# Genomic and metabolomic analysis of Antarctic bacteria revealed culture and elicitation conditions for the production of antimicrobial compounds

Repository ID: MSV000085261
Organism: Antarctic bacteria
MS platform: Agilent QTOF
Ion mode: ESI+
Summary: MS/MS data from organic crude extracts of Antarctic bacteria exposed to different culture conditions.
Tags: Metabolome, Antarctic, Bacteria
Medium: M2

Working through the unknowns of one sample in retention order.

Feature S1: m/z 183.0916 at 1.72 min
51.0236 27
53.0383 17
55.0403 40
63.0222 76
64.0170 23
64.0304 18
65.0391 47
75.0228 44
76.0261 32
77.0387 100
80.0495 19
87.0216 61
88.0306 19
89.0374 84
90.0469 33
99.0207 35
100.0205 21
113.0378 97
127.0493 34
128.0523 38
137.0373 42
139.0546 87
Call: Likely formula C12H10N2 ([M+H]+, ion C12H11N2+). A better scan would help confirm this. Estimated probability 0.92.
Chance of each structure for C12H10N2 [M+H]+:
5,10-dihydrophenazine, c1ccc2c(c1)Nc1ccccc1N2 0.07
9H-carbazol-3-amine, Nc1ccc2[nH]c3ccccc3c2c1 0.05
other 0.88
Annotated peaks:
139.0546: C11H7+ loss of CH4N2
113.0378: C9H5+ loss of C3H6N2
89.0374: C7H5+ loss of C5H6N2
80.0495: C5H6N+
77.0387: C6H5+
65.0391: C5H5+
64.0170: C4H2N+
63.0222: C5H3+
53.0383: C4H5+
51.0236: C4H3+

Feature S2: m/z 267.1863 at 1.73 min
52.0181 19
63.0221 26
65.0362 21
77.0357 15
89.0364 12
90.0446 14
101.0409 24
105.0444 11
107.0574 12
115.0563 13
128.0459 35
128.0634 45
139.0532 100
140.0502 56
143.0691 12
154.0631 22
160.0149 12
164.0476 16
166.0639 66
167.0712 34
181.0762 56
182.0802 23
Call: Probably not a sample metabolite as such: calcium adduct ion, CaC14H29NO+. Estimated probability 0.55.

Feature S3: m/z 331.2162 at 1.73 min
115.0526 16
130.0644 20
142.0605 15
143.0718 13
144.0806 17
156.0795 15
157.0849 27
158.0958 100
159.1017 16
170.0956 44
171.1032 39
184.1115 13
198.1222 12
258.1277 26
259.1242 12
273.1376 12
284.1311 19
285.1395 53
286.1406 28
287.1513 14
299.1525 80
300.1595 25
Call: Tentatively CN1C(=CC2=[N+](C)c3ccccc3C2(C)C)C(C)(C)c2ccccc21 (C23H27N2, [M]+). Estimated probability 0.59.
Chance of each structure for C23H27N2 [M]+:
CN1C(=CC2=[N+](C)c3ccccc3C2(C)C)C(C)(C)c2ccccc21 0.59
other 0.41
Annotated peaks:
287.1513: C20H19N2+ loss of C3H8
273.1376: C19H17N2+ loss of C4H10
259.1242: C18H15N2+ loss of C5H12
258.1277: C19H16N+ loss of C4H11N
184.1115: C13H14N+
170.0956: C12H12N+
158.0958: C11H12N+
156.0795: C11H10N+
144.0806: C10H10N+
130.0644: C9H8N+
115.0526: C9H7+

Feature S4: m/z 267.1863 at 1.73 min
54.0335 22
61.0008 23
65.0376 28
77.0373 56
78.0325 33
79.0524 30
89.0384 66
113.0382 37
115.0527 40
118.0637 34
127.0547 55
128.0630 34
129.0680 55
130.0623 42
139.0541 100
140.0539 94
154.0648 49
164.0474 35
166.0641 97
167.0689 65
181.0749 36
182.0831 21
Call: Likely formula C18H22N2 ([M+H]+, ion C18H23N2+). A better scan would help confirm this. Estimated probability 0.73.
Annotated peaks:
181.0749: C12H9N2+ loss of C6H14
166.0641: C12H8N+
154.0648: C11H8N+
139.0541: C11H7+
129.0680: C10H9+
127.0547: C10H7+
118.0637: C8H8N+
115.0527: C9H7+
113.0382: C9H5+
89.0384: C7H5+
79.0524: C6H7+
78.0325: C5H4N+
77.0373: C6H5+
65.0376: C5H5+
54.0335: C3H4N+

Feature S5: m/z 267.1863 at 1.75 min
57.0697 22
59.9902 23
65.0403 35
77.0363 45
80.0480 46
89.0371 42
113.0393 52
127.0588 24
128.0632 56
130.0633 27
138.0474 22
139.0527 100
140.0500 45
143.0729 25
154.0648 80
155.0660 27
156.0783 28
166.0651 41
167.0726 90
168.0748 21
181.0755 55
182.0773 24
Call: Probably not a sample metabolite as such: calcium adduct ion, CaC14H29NO+. Estimated probability 0.55.

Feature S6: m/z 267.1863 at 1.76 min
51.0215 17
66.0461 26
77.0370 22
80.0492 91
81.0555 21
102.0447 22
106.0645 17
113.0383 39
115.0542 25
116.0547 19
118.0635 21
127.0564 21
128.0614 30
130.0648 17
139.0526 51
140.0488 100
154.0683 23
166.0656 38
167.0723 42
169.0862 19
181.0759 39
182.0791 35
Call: Ion formula C18H23N2+; adduct and structure open. A better scan would help confirm this. Estimated probability 0.95.
Annotated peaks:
181.0759: C12H9N2+ loss of C6H14
166.0656: C12H8N+
140.0488: C10H6N+
139.0526: C11H7+
130.0648: C9H8N+
118.0635: C8H8N+
115.0542: C9H7+
113.0383: C9H5+
106.0645: C7H8N+
80.0492: C5H6N+
77.0370: C6H5+
51.0215: C4H3+

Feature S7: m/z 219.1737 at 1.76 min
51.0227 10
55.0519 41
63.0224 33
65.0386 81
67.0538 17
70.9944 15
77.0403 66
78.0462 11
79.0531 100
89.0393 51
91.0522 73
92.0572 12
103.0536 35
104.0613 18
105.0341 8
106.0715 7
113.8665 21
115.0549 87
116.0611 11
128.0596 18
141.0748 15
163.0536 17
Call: Ion formula C15H23O+; adduct and structure open. A better scan would help confirm this. Estimated probability 0.97.
Annotated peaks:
115.0549: C9H7+
105.0341: C7H5O+
103.0536: C8H7+
89.0393: C7H5+
79.0531: C6H7+
67.0538: C5H7+
65.0386: C5H5+
63.0224: C5H3+
51.0227: C4H3+

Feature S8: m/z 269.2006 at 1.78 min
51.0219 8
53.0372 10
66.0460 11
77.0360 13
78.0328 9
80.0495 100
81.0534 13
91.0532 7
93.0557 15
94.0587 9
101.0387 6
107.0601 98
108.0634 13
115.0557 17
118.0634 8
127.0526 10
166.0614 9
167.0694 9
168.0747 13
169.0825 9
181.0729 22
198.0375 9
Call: [M+H]+ of C18H24N2, probably 6PPD, CC(C)CC(C)Nc1ccc(Nc2ccccc2)cc1. Likely class: Organonitrogen compounds. Estimated probability 0.86.
Chance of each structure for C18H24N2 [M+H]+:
6PPD, CC(C)CC(C)Nc1ccc(Nc2ccccc2)cc1 0.86
4-N-hexan-2-yl-1-N-phenylbenzene-1,4-diamine, CCCCC(C)Nc1ccc(Nc2ccccc2)cc1 0.04
other 0.10
Annotated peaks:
127.0526: C10H7+
118.0634: C8H8N+
107.0601: C6H7N2+
101.0387: C8H5+
91.0532: C7H7+
80.0495: C5H6N+
78.0328: C5H4N+
53.0372: C4H5+
51.0219: C4H3+

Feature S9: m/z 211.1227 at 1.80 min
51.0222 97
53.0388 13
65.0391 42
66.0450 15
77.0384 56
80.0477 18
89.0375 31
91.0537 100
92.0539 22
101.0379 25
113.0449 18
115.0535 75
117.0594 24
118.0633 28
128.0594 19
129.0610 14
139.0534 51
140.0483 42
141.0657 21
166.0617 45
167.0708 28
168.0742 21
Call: Likely formula C14H14N2 ([M+H]+, ion C14H15N2+). Estimated probability 0.88.
Chance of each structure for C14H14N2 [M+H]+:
N,N-diphenylaziridin-1-amine, c1ccc(N(c2ccccc2)N2CC2)cc1 0.07
2-ethenyl-1,1-diphenylhydrazine, C=CNN(c1ccccc1)c1ccccc1 0.05
other 0.88
Annotated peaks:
140.0483: C10H6N+ loss of C4H9N
139.0534: C11H7+ loss of C3H8N2
118.0633: C8H8N+ loss of C6H7N
115.0535: C9H7+ loss of C5H8N2
101.0379: C8H5+
91.0537: C7H7+
89.0375: C7H5+
80.0477: C5H6N+
77.0384: C6H5+
65.0391: C5H5+
53.0388: C4H5+
51.0222: C4H3+

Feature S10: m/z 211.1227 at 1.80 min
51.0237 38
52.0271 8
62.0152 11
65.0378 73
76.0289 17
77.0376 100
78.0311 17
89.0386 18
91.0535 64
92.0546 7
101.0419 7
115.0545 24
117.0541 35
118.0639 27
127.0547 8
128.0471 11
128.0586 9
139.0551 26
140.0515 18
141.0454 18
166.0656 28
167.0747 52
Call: Likely formula C14H14N2 ([M+H]+, ion C14H15N2+). Estimated probability 0.87.
Chance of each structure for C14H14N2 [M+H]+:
N,N-diphenylaziridin-1-amine, c1ccc(N(c2ccccc2)N2CC2)cc1 0.07
2-ethenyl-1,1-diphenylhydrazine, C=CNN(c1ccccc1)c1ccccc1 0.05
other 0.88
Annotated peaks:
166.0656: C12H8N+ loss of C2H7N
141.0454: C9H5N2+ loss of C5H10
139.0551: C11H7+ loss of C3H8N2
127.0547: C10H7+ loss of C4H8N2
118.0639: C8H8N+ loss of C6H7N
115.0545: C9H7+ loss of C5H8N2
91.0535: C7H7+
89.0386: C7H5+
77.0376: C6H5+
65.0378: C5H5+
51.0237: C4H3+

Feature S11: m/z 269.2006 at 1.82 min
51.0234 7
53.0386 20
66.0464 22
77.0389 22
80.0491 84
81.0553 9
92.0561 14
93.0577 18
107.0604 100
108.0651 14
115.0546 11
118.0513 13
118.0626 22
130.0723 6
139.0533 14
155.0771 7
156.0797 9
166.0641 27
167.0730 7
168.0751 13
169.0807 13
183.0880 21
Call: [M+H]+ of C18H24N2, probably 6PPD, CC(C)CC(C)Nc1ccc(Nc2ccccc2)cc1. Estimated probability 0.86.
Chance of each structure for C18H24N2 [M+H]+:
6PPD, CC(C)CC(C)Nc1ccc(Nc2ccccc2)cc1 0.86
4-N-hexan-2-yl-1-N-phenylbenzene-1,4-diamine, CCCCC(C)Nc1ccc(Nc2ccccc2)cc1 0.04
other 0.10
Annotated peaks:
156.0797: C11H10N+
139.0533: C11H7+
115.0546: C9H7+
107.0604: C6H7N2+
80.0491: C5H6N+
77.0389: C6H5+ phenyl
53.0386: C4H5+
51.0234: C4H3+

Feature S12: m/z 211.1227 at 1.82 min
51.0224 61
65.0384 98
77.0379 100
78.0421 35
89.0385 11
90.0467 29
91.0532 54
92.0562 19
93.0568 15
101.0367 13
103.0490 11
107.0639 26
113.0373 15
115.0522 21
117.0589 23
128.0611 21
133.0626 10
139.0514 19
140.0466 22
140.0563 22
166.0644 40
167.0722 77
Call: Likely formula C14H14N2 ([M+H]+, ion C14H15N2+). Estimated probability 0.86.
Chance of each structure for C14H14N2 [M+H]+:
N,N-diphenylaziridin-1-amine, c1ccc(N(c2ccccc2)N2CC2)cc1 0.07
2-ethenyl-1,1-diphenylhydrazine, C=CNN(c1ccccc1)c1ccccc1 0.05
other 0.88
Annotated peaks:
166.0644: C12H8N+ loss of C2H7N
115.0522: C9H7+ loss of C5H8N2
113.0373: C9H5+ loss of C5H10N2
101.0367: C8H5+
91.0532: C7H7+
89.0385: C7H5+
77.0379: C6H5+
65.0384: C5H5+
51.0224: C4H3+

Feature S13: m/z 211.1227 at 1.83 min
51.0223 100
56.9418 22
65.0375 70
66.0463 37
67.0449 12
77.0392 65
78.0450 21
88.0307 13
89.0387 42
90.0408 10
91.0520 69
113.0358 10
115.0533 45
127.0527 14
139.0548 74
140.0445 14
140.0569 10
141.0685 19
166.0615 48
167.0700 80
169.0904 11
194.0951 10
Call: Likely formula C14H14N2 ([M+H]+, ion C14H15N2+). Estimated probability 0.86.
Chance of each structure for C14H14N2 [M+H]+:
N,N-diphenylaziridin-1-amine, c1ccc(N(c2ccccc2)N2CC2)cc1 0.07
2-ethenyl-1,1-diphenylhydrazine, C=CNN(c1ccccc1)c1ccccc1 0.05
other 0.88
Annotated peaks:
194.0951: C14H12N+ loss of NH3
141.0685: C11H9+ loss of C3H6N2
139.0548: C11H7+ loss of C3H8N2
127.0527: C10H7+ loss of C4H8N2
115.0533: C9H7+ loss of C5H8N2
89.0387: C7H5+
77.0392: C6H5+
65.0375: C5H5+
51.0223: C4H3+

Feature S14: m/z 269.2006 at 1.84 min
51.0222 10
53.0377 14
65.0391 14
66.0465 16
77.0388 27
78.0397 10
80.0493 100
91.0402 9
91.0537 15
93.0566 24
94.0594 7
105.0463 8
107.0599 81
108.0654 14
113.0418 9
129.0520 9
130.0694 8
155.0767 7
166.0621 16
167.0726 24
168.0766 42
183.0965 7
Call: [M+H]+ of C18H24N2, probably 6PPD, CC(C)CC(C)Nc1ccc(Nc2ccccc2)cc1. Estimated probability 0.86.
Chance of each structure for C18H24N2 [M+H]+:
6PPD, CC(C)CC(C)Nc1ccc(Nc2ccccc2)cc1 0.86
4-N-hexan-2-yl-1-N-phenylbenzene-1,4-diamine, CCCCC(C)Nc1ccc(Nc2ccccc2)cc1 0.04
other 0.10
Annotated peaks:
107.0599: C6H7N2+
91.0537: C7H7+
80.0493: C5H6N+
77.0388: C6H5+ phenyl
65.0391: C5H5+
53.0377: C4H5+
51.0222: C4H3+

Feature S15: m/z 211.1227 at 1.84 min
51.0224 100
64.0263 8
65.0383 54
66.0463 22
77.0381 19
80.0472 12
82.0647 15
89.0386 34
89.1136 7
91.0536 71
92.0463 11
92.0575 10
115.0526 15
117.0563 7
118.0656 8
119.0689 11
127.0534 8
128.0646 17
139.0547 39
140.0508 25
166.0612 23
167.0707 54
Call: Likely formula C14H14N2 ([M+H]+, ion C14H15N2+). Estimated probability 0.87.
Chance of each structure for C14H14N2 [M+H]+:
N,N-diphenylaziridin-1-amine, c1ccc(N(c2ccccc2)N2CC2)cc1 0.07
2-ethenyl-1,1-diphenylhydrazine, C=CNN(c1ccccc1)c1ccccc1 0.05
other 0.88
Annotated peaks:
139.0547: C11H7+ loss of C3H8N2
127.0534: C10H7+ loss of C4H8N2
118.0656: C8H8N+ loss of C6H7N
115.0526: C9H7+ loss of C5H8N2
91.0536: C7H7+
89.0386: C7H5+
82.0647: C5H8N+
77.0381: C6H5+
65.0383: C5H5+
51.0224: C4H3+

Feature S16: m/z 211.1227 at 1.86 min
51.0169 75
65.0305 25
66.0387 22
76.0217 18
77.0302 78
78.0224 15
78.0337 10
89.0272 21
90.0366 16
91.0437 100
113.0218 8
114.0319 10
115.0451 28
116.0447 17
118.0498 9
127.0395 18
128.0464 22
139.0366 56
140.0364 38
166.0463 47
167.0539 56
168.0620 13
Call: Ion formula C14H15N2+; adduct and structure open. A better scan would help confirm this. Some main peaks are unassigned, so the spectrum may be mixed.

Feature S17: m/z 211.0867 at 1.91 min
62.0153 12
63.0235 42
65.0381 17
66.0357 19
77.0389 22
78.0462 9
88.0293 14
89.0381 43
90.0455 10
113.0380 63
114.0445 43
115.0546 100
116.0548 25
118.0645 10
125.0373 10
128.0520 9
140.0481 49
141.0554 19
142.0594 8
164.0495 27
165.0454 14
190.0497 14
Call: Likely formula C13H10N2O ([M+H]+, ion C13H11N2O+). Estimated probability 0.85.
Annotated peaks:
140.0481: C10H6N+ loss of C3H5NO
118.0645: C8H8N+ loss of C5H3NO
115.0546: C9H7+ loss of C4H4N2O
113.0380: C9H5+ loss of C4H6N2O
89.0381: C7H5+
77.0389: C6H5+
65.0381: C5H5+
63.0235: C5H3+

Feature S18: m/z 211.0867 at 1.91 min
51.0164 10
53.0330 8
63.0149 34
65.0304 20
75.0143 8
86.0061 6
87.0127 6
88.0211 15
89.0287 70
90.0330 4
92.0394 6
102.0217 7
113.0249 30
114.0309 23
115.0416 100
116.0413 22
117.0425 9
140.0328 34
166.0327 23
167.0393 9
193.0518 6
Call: Best ion formula, uncertain: C13H11N2O+. A better scan would help confirm this. Some main peaks are unassigned, so the spectrum may be mixed.

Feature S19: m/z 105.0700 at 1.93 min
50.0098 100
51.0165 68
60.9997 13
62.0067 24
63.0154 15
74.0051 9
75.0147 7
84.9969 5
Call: Ion formula C8H9+; adduct and structure open. Some main peaks are unassigned, so the spectrum may be mixed.

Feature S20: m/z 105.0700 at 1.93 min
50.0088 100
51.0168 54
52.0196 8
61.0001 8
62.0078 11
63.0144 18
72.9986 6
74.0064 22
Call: Ion formula C8H9+; adduct and structure open. Some main peaks are unassigned, so the spectrum may be mixed.

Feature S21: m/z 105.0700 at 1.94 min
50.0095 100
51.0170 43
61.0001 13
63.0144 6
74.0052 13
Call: Ion formula C8H9+; adduct and structure open. Some main peaks are unassigned, so the spectrum may be mixed.

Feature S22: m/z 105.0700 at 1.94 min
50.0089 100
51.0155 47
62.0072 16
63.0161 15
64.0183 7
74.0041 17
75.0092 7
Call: Ion formula C8H9+; adduct and structure open. Some main peaks are unassigned, so the spectrum may be mixed.
